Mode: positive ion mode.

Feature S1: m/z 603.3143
130.050	7	C5H8NO3+
136.076	18	C8H10NO+
147.076	33	C5H11N2O3+
169.134	17	C9H17N2O+
197.128	17	C10H17N2O2+
227.103	9	C10H15N2O4+
233.129	8	C13H17N2O2+
244.129	100	C10H18N3O4+
261.123	6	C14H17N2O3+
407.193	10	C19H27N4O6+ loss of C10H16N2O2
603.314	28	C29H43N6O8+ (precursor)
Interpretation: Likely CC(C)C(N)C(=O)N1CCCC1C(=O)NC(Cc1ccc(O)cc1)C(=O)N1CCCC1C(=O)NC(CCC(N)=O)C(=O)O or a close isomer (C29H42N6O8, [M+H]+). Likely class: Polypeptides. Eluted at 1.8 min.
Chance of each structure for C29H42N6O8 [M+H]+: 0.78 CC(C)C(N)C(=O)N1CCCC1C(=O)NC(Cc1ccc(O)cc1)C(=O)N1CCCC1C(=O)NC(CCC(N)=O)C(=O)O; 0.22 none of these

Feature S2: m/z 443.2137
84.045	10	C4H6NO+
86.097	100	C5H12N+
195.076	5	C9H11N2O3+
203.139	21	C9H19N2O3+
213.087	4	C9H13N2O4+
241.082	7	C10H13N2O5+
326.171	4	C15H24N3O5+ loss of C4H7NO3
354.166	7	C16H24N3O6+ loss of C3H7NO2
Interpretation: Ion formula probably C19H31N4O8+. Eluted at 1.9 min.

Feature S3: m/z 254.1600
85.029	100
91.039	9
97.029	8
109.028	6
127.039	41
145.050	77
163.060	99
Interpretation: C10H24NO6+; most likely C10H20O6 as [M+NH4]+. No structure assigned. Some main peaks are unassigned, so the spectrum may be mixed. Eluted at 1.7 min.

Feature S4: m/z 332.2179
86.097	100	C5H12N+
118.086	10	C5H12NO2+
142.123	28	C8H16NO+ loss of C7H14N2O4
152.107	6	C9H14NO+ loss of C6H16N2O4
173.129	11	C8H17N2O2+ loss of C7H13NO3
187.144	53	C9H19N2O2+ loss of C6H11NO3
197.128	5	C10H17N2O2+ loss of C5H13NO3
201.123	8	C9H17N2O3+ loss of C6H13NO2
215.139	51	C10H19N2O3+ loss of C5H11NO2
219.134	54	C9H19N2O4+ loss of C6H11NO
314.207	5	C15H28N3O4+ loss of H2O
Interpretation: Tentatively Ile-Thr-Val, CCC(C)C(N)C(=O)NC(C(=O)NC(C(=O)O)C(C)C)C(C)O or a related isomer (C15H29N3O5, [M+H]+). Likely class: Polypeptides. Eluted at 1.9 min.
Chance of each structure for C15H29N3O5 [M+H]+: 0.41 Ile-Thr-Val, CCC(C)C(N)C(=O)NC(C(=O)NC(C(=O)O)C(C)C)C(C)O; 0.07 Leu-Thr-Val, CC(C)CC(N)C(=O)NC(C(=O)NC(C(=O)O)C(C)C)C(C)O; 0.52 none of these

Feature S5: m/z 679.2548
83.921	3
86.096	5	C5H12N+
110.072	6	C5H8N3+
127.009	3
129.103	4	C6H13N2O+
249.048	6	C9H10N2NaO5+
306.142	5
324.155	22	C15H22N3O5+
351.208	4
371.868	3
453.194	23
511.492	3
550.212	19	C22H33N5NaO10+ loss of C5H7NO3
679.254	100	C27H40N6NaO13+ (precursor)
Interpretation: C27H40N6NaO13+; most likely C27H40N6O13 as [M+Na]+. No structure assigned. A better scan would help confirm this. Eluted at 1.8 min.

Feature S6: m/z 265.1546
120.081	70	C8H10N+ loss of C6H11NO3
166.086	100	C9H12NO2+ loss of C5H9NO
219.149	5	C13H19N2O+ loss of CH2O2
265.155	25	C14H21N2O3+ (precursor)
Interpretation: Tentatively 2-(5-aminopentanoylamino)-3-phenylpropanoic acid, NCCCCC(=O)NC(Cc1ccccc1)C(=O)O or a related isomer (C14H20N2O3, [M+H]+). Likely class: Carboxylic acids and derivatives. Eluted at 1.8 min.
Chance of each structure for C14H20N2O3 [M+H]+: 0.24 2-(5-aminopentanoylamino)-3-phenylpropanoic acid, NCCCCC(=O)NC(Cc1ccccc1)C(=O)O; 0.11 2-(4-aminopentanoylamino)-3-phenylpropanoic acid, CC(N)CCC(=O)NC(Cc1ccccc1)C(=O)O; 0.04 2-[(4-amino-2-methylbutanoyl)amino]-3-phenylpropanoic acid, CC(CCN)C(=O)NC(Cc1ccccc1)C(=O)O; 0.61 none of these

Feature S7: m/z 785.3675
86.097	8	C5H12N+
98.060	8	C5H8NO+
102.055	13	C4H8NO2+
126.055	13	C6H8NO2+
133.061	15	C4H9N2O3+
181.061	6	C8H9N2O3+
195.113	22	C10H15N2O2+
199.107	21	C9H15N2O3+
215.140	6	C10H19N2O3+
227.103	48	C10H15N2O4+
246.145	7	C10H20N3O4+
296.124	7	C13H18N3O5+
296.160	11	C14H22N3O4+
324.155	50	C15H22N3O5+
340.187	10
409.245	9
437.240	17
472.241	7
522.219	9
552.269	15	C30H38N3O7+
569.294	100
653.312	11
Interpretation: C33H53N8O14+; most likely C33H52N8O14 as [M+H]+. No structure assigned. Eluted at 1.8 min.

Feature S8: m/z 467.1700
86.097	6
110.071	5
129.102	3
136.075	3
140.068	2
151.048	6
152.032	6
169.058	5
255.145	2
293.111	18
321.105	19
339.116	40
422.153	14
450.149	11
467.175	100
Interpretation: Small ions: 136.075 C8H10NO+, 129.102 C6H13N2O+, 110.071 C5H8N3+, 86.097 C5H12N+. Eluted at 1.7 min.

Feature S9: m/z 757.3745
86.097	10	C5H12N+
157.097	100	C7H13N2O2+
185.092	46	C8H13N2O3+
195.113	11	C10H15N2O2+
199.108	28	C9H15N2O3+
227.103	43	C10H15N2O4+
264.135	11	C13H18N3O3+
282.143	15	C11H18N6O3+•
324.155	15	C15H22N3O5+
340.187	12	C16H26N3O5+
383.194	6	C18H23N8O2+
411.189	32
496.276	7
524.273	25
573.289	8
638.312	10
670.341	7	C29H48N7O11+ loss of C3H5NO2
757.373	31	C32H53N8O13+ (precursor)
Interpretation: C32H53N8O13+; most likely C32H52N8O13 as [M+H]+. No structure assigned. Eluted at 1.8 min.

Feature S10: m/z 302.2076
86.097	69	C5H12N+
118.086	5	C5H12NO2+ loss of C9H16N2O2
157.134	100	C8H17N2O+ loss of C6H11NO3
185.128	28	C9H17N2O2+ loss of C5H11NO2
Interpretation: Tentatively Ala-Ile-Val, CCC(C)C(NC(=O)C(C)N)C(=O)NC(C(=O)O)C(C)C or a related isomer (C14H27N3O4, [M+H]+). Eluted at 1.7 min.
Chance of each structure for C14H27N3O4 [M+H]+: 0.58 Ala-Ile-Val, CCC(C)C(NC(=O)C(C)N)C(=O)NC(C(=O)O)C(C)C; 0.06 Ala-Leu-Val, CC(C)CC(NC(=O)C(C)N)C(=O)NC(C(=O)O)C(C)C; 0.36 none of these

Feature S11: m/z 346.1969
86.097	100	C5H12N+
118.086	10	C5H12NO2+
183.113	13	C9H15N2O2+ loss of C6H13NO4
187.108	9	C8H15N2O3+ loss of C7H13NO3
201.123	26	C9H17N2O3+ loss of C6H11NO3
229.118	34	C10H17N2O4+ loss of C5H11NO2
233.113	22	C9H17N2O5+ loss of C6H11NO
Interpretation: Tentatively Leu-Asp-Val, CC(C)CC(N)C(=O)NC(CC(=O)O)C(=O)NC(C(=O)O)C(C)C or a related isomer (C15H27N3O6, [M+H]+). Eluted at 1.8 min.
Chance of each structure for C15H27N3O6 [M+H]+: 0.22 Leu-Asp-Val, CC(C)CC(N)C(=O)NC(CC(=O)O)C(=O)NC(C(=O)O)C(C)C; 0.04 Ile-Asp-Val, CCC(C)C(N)C(=O)NC(CC(=O)O)C(=O)NC(C(=O)O)C(C)C; 0.74 none of these

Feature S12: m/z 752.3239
84.045	8	C4H6NO+
84.081	30	C5H10N+
86.097	42	C5H12N+
102.055	44	C4H8NO2+
127.086	5	C6H11N2O+
129.102	16	C6H13N2O+
130.086	5	C6H12NO2+
196.108	12
197.092	44	C9H13N2O3+
198.124	4
199.107	10
201.123	5	C9H17N2O3+
216.135	20	C9H18N3O3+
226.119	17	C10H16N3O3+
244.129	24
290.134	10
326.134	5
329.219	19	C15H29N4O4+
526.249	9
636.337	4	C27H51N5O10P+ loss of C2N2O4
654.347	100	C29H48N7O10+ loss of H3PO4
752.322	35	C29H51N7O14P+ (precursor)
Interpretation: Ion formula probably C29H51N7O14P+. Eluted at 1.8 min.

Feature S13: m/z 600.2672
282.106	7
308.158	9	C13H23N3NaO4+
326.132	5
335.132	6
361.149	4
379.159	29	C15H24N4NaO6+
423.184	27
492.244	21
536.269	100	C23H39N5NaO8+ loss of CH4OS
600.267	84	C24H43N5NaO9S+ (precursor)
Interpretation: C24H43N5NaO9S+; most likely C24H43N5O9S as [M+Na]+. No structure assigned. This ion alone may not settle the call. Eluted at 1.8 min.

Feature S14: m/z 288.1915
86.097	100	C5H12N+
118.086	8	C5H12NO2+ loss of C8H14N2O2
129.102	8	C6H13N2O+ loss of C7H13NO3
143.118	5	C7H15N2O+ loss of C6H11NO3
171.113	17	C8H15N2O2+ loss of C5H11NO2
175.108	16	C7H15N2O3+ loss of C6H11NO
Interpretation: Tentatively Ile-Gly-Val, CCC(C)C(N)C(=O)NCC(=O)NC(C(=O)O)C(C)C or a related isomer (C13H25N3O4, [M+H]+). Likely class: Polypeptides. Eluted at 1.8 min.
Chance of each structure for C13H25N3O4 [M+H]+: 0.57 Ile-Gly-Val, CCC(C)C(N)C(=O)NCC(=O)NC(C(=O)O)C(C)C; 0.06 Leu-Gly-Val, CC(C)CC(N)C(=O)NCC(=O)NC(C(=O)O)C(C)C; 0.37 none of these

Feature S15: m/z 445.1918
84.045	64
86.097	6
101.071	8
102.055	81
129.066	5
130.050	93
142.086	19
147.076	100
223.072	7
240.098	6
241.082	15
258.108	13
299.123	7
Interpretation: Probably not a sample metabolite as such: magnesium adduct ion, MgC16H36NO9Cl+. Eluted at 1.7 min.

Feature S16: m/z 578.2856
120.048	47	C4H10NOS+
130.086	6	C6H12NO2+
148.043	9	C5H10NO2S+
153.102	4	C8H13N2O+
155.081	9	C7H11N2O2+
157.097	5	C7H13N2O2+
167.082	6	C8H11N2O2+
175.108	5	C7H15N2O3+
181.097	10	C9H13N2O2+
185.092	17	C8H13N2O3+
196.108	4	C9H14N3O2+
203.103	7	C8H15N2O4+
224.103	7	C10H14N3O3+
229.155	100	C11H21N2O3+
245.095	9
259.075	5
267.134	10	C13H19N2O4+
268.129	14	C12H18N3O4+
286.139	5	C12H20N3O5+
288.101	7	C11H18N3O4S+
294.181	6	C15H24N3O3+
303.152	4	C17H23N2OS+
312.191	20	C15H26N3O4+
332.127	19	C13H22N3O5S+
350.138	28	C13H24N3O6S+
358.180	14	C16H28N3O4S+
376.190	40	C16H30N3O5S+
514.287	10	C23H40N5O8+ loss of CH4OS
578.285	9	C24H44N5O9S+ (precursor)
Interpretation: Ion formula probably C24H44N5O9S+. Eluted at 1.8 min.

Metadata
Acquired on: Q Exactive
Study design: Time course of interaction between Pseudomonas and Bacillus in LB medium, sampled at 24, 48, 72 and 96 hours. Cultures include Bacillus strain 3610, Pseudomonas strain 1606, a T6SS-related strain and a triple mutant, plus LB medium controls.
Medium: LB
Run type: medium control
Data set: Pseud Bac timecourse
